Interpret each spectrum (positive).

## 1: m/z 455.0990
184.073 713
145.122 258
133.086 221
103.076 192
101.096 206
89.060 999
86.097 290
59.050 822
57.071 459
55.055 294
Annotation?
Small ions: 89.060 C4H9O2+, 86.097 C5H12N+, 59.050 C3H7O+, 57.071 C4H9+, 55.055 C4H7+. RT = 6.7 min

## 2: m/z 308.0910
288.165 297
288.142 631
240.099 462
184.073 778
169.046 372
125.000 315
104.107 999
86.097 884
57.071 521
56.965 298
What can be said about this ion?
Small ions: 104.107 C5H14NO+, 86.097 C5H12N+, 57.071 C4H9+. RT = 6.7 min

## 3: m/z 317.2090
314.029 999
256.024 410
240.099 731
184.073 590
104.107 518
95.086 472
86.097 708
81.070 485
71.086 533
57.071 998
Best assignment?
Small ions: 104.107 C5H14NO+, 95.086 C7H11+, 86.097 C5H12N+, 81.070 C6H9+, 71.086 C5H11+, 57.071 C4H9+. RT = 6.7 min

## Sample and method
Sample origin: Papio
Instrument: Q Exactive
Study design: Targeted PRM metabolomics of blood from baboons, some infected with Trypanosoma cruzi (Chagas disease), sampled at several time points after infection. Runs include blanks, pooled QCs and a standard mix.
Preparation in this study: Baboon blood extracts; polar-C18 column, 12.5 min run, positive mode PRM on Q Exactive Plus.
Material: blood
Method: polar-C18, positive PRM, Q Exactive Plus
Project: Massive UTEP BB Pos PRM 04192019
